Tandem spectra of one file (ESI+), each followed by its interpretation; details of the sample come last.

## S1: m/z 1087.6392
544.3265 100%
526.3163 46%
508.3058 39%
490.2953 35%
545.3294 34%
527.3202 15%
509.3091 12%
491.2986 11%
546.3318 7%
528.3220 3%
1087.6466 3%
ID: Composition C62H91N2O14+; not identified further. Some main peaks are unassigned, so the spectrum may be mixed. RT 341 s.

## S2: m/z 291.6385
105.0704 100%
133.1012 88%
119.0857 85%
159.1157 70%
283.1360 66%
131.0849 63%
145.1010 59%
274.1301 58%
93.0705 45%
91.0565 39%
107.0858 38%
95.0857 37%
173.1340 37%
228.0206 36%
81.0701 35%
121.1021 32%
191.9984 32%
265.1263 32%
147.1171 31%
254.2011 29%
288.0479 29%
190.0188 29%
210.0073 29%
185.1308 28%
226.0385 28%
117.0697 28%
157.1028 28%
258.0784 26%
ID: By mass alone: 81.0701 C6H9+. No formula scored well. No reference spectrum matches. RT 342 s.

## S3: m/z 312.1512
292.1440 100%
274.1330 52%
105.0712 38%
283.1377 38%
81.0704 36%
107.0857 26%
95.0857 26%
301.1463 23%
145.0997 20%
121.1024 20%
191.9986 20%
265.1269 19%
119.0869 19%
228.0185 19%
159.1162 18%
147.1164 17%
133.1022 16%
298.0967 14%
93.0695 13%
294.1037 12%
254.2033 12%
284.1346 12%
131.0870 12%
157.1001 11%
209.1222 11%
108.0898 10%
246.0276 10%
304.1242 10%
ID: By mass alone: 133.1022 C10H13+, 121.1024 C9H13+, 107.0857 C8H11+, 95.0857 C7H11+, 93.0695 C7H9+, 81.0704 C6H9+. No formula scored well. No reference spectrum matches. RT 345 s.

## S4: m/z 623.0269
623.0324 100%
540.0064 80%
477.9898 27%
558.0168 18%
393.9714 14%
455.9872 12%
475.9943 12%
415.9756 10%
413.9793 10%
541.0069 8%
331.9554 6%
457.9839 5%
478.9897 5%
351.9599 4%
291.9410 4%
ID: Reads as inorganic or metal-containing ion. (p = 0.80). RT 350 s.

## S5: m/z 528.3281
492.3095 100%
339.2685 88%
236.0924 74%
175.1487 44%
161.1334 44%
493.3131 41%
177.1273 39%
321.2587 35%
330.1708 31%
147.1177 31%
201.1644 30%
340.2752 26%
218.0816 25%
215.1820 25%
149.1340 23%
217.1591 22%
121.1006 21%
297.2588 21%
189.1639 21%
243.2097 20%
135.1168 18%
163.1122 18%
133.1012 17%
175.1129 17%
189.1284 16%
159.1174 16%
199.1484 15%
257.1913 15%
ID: Composition C31H46NO6+; not identified further. (p = 0.94). RT 350 s.
Peak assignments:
m/z 133.1012 C10H13+
m/z 135.1168 C10H15+
m/z 147.1177 C11H15+
m/z 149.1340 C11H17+
m/z 159.1174 C12H15+
m/z 161.1334 C12H17+
m/z 163.1122 C11H15O+
m/z 175.1129 C12H15O+
m/z 175.1487 C13H19+
m/z 177.1273 C12H17O+
m/z 189.1284 C13H17O+
m/z 189.1639 C14H21+
m/z 199.1484 C15H19+
m/z 201.1644 C15H21+
m/z 217.1591 C15H21O+
m/z 218.0816 C12H12NO3+
m/z 236.0924 C12H14NO4+
m/z 257.1913 C18H25O+
m/z 297.2588 C22H33+
m/z 321.2587 C24H33+
m/z 330.1708 C19H24NO4+ (C12H22O2 lost)
m/z 339.2685 C24H35O+ (C7H11NO5 lost)

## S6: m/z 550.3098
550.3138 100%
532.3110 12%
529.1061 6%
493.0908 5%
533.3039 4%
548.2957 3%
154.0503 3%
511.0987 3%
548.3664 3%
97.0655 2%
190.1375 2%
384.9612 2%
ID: Composition C31H45NNaO6+; not identified further. A better scan would help confirm this. RT 351 s.

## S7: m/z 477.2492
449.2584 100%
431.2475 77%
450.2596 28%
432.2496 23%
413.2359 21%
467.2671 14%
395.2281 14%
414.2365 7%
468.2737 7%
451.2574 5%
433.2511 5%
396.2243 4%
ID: Neutral losses: CO to 449.2584, CH2O2 to 431.2475. Candidate ion formulas, none certain: C25H38N2O5P+ (score 0.25, explains 55%). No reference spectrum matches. RT 371 s.

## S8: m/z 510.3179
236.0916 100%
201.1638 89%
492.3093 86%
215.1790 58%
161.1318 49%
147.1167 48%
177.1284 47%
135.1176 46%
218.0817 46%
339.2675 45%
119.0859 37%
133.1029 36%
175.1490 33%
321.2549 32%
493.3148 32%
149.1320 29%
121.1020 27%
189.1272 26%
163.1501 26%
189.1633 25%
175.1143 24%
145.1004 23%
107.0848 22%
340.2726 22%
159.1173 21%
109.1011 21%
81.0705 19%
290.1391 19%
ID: Best ion formula, uncertain: C31H44NO5+. (p = 0.70). RT 380 s.
Peak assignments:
m/z 81.0705 C6H9+
m/z 109.1011 C8H13+
m/z 119.0859 C9H11+
m/z 121.1020 C9H13+
m/z 135.1176 C10H15+
m/z 147.1167 C11H15+
m/z 159.1173 C12H15+
m/z 175.1490 C13H19+
m/z 177.1284 C12H17O+
m/z 189.1272 C13H17O+
m/z 201.1638 C15H21+
m/z 218.0817 C12H12NO3+
m/z 236.0916 C12H14NO4+
m/z 290.1391 C16H20NO4+
Candidates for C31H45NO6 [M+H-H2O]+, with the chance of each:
CC(CCC(=O)Nc1ccc(O)c(C(=O)O)c1)C1CCC2C3CCC4CC(O)CCC4(C)C3CC(O)C12C (in silico) (20%)
something else (80%)

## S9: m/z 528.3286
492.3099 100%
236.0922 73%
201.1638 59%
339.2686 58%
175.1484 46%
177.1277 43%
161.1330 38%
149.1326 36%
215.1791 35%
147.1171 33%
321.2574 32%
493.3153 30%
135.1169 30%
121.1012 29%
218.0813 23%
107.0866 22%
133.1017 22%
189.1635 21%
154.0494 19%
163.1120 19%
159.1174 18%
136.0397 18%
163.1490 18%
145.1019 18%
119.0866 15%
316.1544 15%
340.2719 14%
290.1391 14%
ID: Composition C31H46NO6+; not identified further. (p = 0.94). RT 383 s.
Peak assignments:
m/z 107.0866 C8H11+
m/z 119.0866 C9H11+
m/z 121.1012 C9H13+
m/z 133.1017 C10H13+
m/z 135.1169 C10H15+
m/z 136.0397 C7H6NO2+
m/z 145.1019 C11H13+
m/z 147.1171 C11H15+
m/z 149.1326 C11H17+
m/z 159.1174 C12H15+
m/z 161.1330 C12H17+
m/z 163.1120 C11H15O+
m/z 163.1490 C12H19+
m/z 175.1484 C13H19+
m/z 177.1277 C12H17O+
m/z 201.1638 C15H21+
m/z 218.0813 C12H12NO3+
m/z 236.0922 C12H14NO4+
m/z 290.1391 C16H20NO4+
m/z 316.1544 C18H22NO4+
m/z 321.2574 C24H33+
m/z 339.2686 C24H35O+ (C7H11NO5 lost)

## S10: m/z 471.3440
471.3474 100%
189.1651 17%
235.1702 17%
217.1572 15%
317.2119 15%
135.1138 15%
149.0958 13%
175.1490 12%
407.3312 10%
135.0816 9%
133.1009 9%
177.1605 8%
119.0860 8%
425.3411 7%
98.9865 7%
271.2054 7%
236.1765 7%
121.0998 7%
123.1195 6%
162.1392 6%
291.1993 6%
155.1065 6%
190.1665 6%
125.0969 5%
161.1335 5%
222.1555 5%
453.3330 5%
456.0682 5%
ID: [M+H]+ of C30H46O4, probably enoxolone, CC1(C(=O)O)CCC2(C)CCC3(C)C(=CC(=O)C4C5(C)CCC(O)C(C)(C)C5CCC43C)C2C1. (p = 0.81). RT 431 s.
Peak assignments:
m/z 119.0860 C9H11+
m/z 125.0969 C8H13O+
m/z 133.1009 C10H13+
m/z 135.0816 C9H11O+
m/z 149.0958 C10H13O+
m/z 155.1065 C9H15O2+
m/z 161.1335 C12H17+
m/z 175.1490 C13H19+
m/z 189.1651 C14H21+
m/z 235.1702 C15H23O2+
m/z 271.2054 C19H27O+
m/z 317.2119 C20H29O3+ (C10H18O lost)
m/z 407.3312 C29H43O+ (CH2O2 + H2O lost)
m/z 425.3411 C29H45O2+ (CH2O2 lost)
m/z 471.3474 precursor
Candidates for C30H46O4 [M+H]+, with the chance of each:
enoxolone, CC1(C(=O)O)CCC2(C)CCC3(C)C(=CC(=O)C4C5(C)CCC(O)C(C)(C)C5CCC43C)C2C1 (81%)
something else (19%)

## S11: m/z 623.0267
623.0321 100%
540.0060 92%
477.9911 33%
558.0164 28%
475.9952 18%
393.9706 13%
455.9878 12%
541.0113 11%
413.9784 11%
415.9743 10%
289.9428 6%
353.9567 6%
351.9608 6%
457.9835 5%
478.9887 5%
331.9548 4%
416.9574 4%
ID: Reads as inorganic or metal-containing ion. (p = 0.80). RT 448 s.

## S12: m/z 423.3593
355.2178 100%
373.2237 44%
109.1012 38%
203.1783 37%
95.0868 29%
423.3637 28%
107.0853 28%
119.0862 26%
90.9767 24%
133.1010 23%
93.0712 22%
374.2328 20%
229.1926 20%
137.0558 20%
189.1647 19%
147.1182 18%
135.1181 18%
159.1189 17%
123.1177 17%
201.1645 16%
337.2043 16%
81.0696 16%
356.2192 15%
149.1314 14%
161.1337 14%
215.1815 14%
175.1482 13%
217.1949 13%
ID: Best ion formula, uncertain: C30H47O+. RT 462 s.

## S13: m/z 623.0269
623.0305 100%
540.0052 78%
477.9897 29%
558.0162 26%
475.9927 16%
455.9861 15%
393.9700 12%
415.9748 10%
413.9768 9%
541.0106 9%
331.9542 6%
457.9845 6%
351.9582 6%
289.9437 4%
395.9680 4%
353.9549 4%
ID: Reads as inorganic or metal-containing ion. (p = 0.80). RT 512 s.

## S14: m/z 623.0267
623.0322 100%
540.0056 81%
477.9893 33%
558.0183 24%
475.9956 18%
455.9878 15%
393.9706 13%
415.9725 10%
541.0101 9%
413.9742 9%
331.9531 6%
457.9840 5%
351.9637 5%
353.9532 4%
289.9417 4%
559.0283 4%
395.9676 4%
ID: Reads as inorganic or metal-containing ion. (p = 0.80). RT 543 s.

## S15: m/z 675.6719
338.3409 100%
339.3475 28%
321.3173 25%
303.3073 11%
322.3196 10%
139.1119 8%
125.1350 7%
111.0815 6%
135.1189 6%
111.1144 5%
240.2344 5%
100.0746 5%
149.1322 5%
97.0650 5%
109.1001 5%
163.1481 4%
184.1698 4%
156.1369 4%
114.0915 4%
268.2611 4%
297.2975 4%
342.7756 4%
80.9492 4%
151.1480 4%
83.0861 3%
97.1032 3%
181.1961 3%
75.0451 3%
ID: Composition C44H87N2O2+; not identified further. A better scan would help confirm this. RT 593 s.

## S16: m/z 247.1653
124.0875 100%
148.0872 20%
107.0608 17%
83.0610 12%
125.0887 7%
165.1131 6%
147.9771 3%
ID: Best ion formula, uncertain: C12H19N6+. (p = 0.74). RT 604 s.
Peak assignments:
m/z 83.0610 C4H7N2+ (C8H12N4 lost)
m/z 107.0608 C6H7N2+ (C6H12N4 lost)
m/z 124.0875 C6H10N3+ (C6H9N3 lost)
m/z 148.0872 C8H10N3+ (C4H9N3 lost)
m/z 165.1131 C8H13N4+ (C4H6N2 lost)

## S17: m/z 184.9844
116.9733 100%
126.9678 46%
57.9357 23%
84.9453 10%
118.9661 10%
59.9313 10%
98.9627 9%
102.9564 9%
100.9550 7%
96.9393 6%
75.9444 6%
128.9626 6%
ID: Reads as inorganic or metal-containing ion. (p = 0.80). RT 611 s.

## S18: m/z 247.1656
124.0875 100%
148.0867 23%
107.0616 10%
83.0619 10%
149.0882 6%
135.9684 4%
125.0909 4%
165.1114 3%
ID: Best ion formula, uncertain: C12H19N6+. The call may need more than this one scan. (p = 0.55). RT 638 s.
Peak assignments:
m/z 107.0616 C6H7N2+ (C6H12N4 lost)
m/z 124.0875 C6H10N3+ (C6H9N3 lost)
m/z 148.0867 C8H10N3+ (C4H9N3 lost)

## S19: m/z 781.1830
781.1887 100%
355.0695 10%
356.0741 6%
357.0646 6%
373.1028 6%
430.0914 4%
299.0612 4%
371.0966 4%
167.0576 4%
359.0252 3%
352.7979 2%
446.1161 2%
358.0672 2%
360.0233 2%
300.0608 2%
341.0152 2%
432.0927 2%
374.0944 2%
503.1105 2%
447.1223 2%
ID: Reads as siloxane background ion. A better scan would help confirm this. (p = 0.93). RT 638 s.

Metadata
Organism: Homo sapiens
Instrument: maXis
Preparation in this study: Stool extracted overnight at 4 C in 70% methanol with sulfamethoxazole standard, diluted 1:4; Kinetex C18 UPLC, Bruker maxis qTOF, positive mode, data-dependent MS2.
Material: feces
Clinical group: ulcerative colitis
Data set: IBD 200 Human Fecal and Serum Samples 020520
Keywords: human, fecal, IBD
